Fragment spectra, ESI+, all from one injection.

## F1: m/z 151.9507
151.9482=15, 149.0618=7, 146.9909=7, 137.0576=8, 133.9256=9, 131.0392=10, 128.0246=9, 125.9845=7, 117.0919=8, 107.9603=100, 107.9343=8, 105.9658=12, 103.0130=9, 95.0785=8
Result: Losses from the precursor: CO2 to 107.9603. No confident formula. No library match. RT 4.4 min.

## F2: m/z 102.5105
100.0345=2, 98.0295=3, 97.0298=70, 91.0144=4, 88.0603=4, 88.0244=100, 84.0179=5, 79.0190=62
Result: No confident formula. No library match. RT 4.4 min.

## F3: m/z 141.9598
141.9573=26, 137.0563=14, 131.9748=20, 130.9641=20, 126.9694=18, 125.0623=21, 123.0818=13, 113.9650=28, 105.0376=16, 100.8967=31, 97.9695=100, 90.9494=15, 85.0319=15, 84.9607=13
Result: Reads as inorganic or metal-containing ion. RT 4.4 min.

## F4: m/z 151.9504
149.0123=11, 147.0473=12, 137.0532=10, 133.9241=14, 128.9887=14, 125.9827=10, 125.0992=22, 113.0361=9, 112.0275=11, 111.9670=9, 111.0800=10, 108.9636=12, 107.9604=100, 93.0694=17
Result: Reads as inorganic or metal-containing ion. A better scan would help confirm this. RT 4.5 min.

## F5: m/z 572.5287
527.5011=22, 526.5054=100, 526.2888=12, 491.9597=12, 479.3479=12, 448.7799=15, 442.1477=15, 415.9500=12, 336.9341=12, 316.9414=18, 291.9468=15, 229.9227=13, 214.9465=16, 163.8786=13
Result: Reads as inorganic or metal-containing ion. RT 4.5 min.

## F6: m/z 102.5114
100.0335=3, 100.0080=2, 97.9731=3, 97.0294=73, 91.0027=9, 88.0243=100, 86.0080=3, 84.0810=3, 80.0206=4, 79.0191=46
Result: No confident formula. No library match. RT 4.5 min.

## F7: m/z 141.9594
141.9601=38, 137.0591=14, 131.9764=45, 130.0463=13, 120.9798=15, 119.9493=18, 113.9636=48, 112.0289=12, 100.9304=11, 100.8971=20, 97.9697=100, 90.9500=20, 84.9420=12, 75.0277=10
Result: Reads as inorganic or metal-containing ion. RT 4.5 min.

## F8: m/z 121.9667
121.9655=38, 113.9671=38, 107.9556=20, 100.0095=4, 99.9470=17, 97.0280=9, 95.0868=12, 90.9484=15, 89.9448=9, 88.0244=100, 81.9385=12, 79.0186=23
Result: Reads as inorganic or metal-containing ion. A better scan would help confirm this. RT 4.5 min.

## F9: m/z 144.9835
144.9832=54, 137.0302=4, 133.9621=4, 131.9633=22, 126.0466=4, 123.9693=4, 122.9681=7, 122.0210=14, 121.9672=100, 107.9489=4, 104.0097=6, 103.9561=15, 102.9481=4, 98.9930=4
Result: Likely chromium adduct ion: CrC2H7NO3+. RT 4.5 min.

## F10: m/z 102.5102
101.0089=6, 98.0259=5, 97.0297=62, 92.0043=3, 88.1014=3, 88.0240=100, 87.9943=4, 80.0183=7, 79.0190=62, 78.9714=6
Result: No confident formula. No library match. RT 4.5 min.

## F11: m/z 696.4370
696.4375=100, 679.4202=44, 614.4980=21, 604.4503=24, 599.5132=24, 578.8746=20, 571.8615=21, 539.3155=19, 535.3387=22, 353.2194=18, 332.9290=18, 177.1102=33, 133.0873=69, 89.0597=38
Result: Tentative composition C30H66NO16+. A better scan would help confirm this. Some main peaks are unassigned, so the spectrum may be mixed. RT 4.6 min.

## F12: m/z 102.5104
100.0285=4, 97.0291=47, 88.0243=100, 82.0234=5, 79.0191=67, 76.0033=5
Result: No confident formula. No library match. RT 4.6 min.

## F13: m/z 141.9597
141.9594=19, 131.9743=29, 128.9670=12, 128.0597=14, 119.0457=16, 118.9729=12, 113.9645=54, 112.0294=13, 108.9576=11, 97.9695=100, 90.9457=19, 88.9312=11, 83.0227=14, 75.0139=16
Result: Reads as inorganic or metal-containing ion. RT 4.6 min.

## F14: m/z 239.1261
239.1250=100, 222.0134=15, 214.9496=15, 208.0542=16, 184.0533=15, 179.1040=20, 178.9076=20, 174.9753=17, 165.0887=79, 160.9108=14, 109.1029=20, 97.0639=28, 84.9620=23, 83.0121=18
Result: No confident formula. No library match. RT 4.7 min.

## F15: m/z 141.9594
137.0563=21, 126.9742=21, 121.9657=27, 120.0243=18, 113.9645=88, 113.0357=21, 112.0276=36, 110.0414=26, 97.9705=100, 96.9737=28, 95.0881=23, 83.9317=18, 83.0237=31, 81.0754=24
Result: Reads as inorganic or metal-containing ion. A better scan would help confirm this. RT 4.7 min.

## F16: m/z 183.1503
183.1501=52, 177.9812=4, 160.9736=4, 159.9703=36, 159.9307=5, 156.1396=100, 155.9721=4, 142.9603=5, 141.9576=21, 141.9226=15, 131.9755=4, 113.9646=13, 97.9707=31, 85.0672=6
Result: Losses from the precursor: HCN to 156.1396. C10H19N2O+; most likely C10H18N2O as [M+H]+. No structure assigned. RT 4.8 min.

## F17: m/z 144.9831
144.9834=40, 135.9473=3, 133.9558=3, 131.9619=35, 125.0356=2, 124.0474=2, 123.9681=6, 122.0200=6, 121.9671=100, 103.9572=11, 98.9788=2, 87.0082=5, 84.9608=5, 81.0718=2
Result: Likely chromium adduct ion: CrC2H7NO3+. A better scan would help confirm this. RT 4.8 min.

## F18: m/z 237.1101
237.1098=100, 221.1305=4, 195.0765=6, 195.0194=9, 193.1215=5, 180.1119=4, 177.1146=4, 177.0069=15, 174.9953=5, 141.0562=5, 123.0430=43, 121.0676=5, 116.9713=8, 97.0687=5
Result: Losses from the precursor: CO2 to 193.1215. Tentative composition C11H18NaO4+. RT 4.8 min.

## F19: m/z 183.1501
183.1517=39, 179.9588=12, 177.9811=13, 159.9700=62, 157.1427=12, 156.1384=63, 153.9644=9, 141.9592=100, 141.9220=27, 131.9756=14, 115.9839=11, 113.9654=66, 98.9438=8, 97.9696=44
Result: Reads as inorganic or metal-containing ion. RT 4.8 min.

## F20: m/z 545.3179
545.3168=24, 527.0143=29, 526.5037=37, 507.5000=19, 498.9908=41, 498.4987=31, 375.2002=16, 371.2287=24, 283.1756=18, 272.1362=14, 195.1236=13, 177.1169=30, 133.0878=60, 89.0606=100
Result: Tentative composition C24H49O13+. A better scan would help confirm this. Some main peaks are unassigned, so the spectrum may be mixed. RT 4.8 min.

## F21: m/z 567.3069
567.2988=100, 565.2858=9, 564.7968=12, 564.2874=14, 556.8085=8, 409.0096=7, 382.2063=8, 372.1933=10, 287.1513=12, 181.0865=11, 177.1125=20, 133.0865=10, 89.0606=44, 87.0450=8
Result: No confident formula. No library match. RT 4.9 min.

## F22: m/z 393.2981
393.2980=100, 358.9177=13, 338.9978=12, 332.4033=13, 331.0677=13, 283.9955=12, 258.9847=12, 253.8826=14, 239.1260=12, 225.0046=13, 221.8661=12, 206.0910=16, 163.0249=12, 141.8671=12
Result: Tentative composition C22H42NaO4+. Another ion of the same compound would help confirm this. Some main peaks are unassigned, so the spectrum may be mixed. RT 4.9 min.

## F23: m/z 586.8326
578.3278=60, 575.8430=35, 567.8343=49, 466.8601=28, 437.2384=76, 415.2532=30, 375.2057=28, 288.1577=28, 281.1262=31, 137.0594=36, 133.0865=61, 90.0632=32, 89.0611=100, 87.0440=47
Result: No confident formula. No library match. RT 4.9 min.

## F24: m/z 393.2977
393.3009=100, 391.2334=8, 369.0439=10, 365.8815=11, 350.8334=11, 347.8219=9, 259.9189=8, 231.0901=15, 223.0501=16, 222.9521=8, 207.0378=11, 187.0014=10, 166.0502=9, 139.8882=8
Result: Tentative composition C22H42NaO4+. Another ion of the same compound would help confirm this. RT 4.9 min.

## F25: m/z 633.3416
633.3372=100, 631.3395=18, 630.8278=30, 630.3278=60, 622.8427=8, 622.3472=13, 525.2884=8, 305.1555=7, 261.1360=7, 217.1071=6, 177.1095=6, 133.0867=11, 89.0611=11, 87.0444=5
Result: No confident formula. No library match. RT 5.0 min.

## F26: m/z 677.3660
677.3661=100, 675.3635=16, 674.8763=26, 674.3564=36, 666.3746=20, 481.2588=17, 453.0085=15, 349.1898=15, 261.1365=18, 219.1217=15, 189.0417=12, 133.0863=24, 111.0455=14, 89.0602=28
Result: No confident formula. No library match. RT 5.0 min.

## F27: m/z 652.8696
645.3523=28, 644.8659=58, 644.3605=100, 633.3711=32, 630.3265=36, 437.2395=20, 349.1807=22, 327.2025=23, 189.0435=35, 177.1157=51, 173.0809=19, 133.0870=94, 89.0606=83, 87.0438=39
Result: No confident formula. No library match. RT 5.0 min.

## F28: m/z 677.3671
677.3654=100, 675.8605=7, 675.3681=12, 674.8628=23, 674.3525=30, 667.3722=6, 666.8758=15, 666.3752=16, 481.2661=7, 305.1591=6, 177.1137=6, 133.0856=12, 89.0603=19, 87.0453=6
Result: No confident formula. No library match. RT 5.1 min.

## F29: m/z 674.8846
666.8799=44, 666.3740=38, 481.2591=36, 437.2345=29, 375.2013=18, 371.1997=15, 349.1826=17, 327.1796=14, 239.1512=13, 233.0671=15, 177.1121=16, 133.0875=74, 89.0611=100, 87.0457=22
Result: No confident formula. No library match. RT 5.1 min.

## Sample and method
Sample origin: Mus musculus
Instrument: maXis 4G
Preparation in this study: Plasma extracted with 100% methanol, lyophilized, resuspended in 50:50 methanol:water; undiluted and 10x dilution injected; LC-MS/MS on maXis 4G qTOF.
Extract: methanol
Setting: specific-pathogen-free
Material: portal vein blood plasma
Dose: 10x dilution
Study: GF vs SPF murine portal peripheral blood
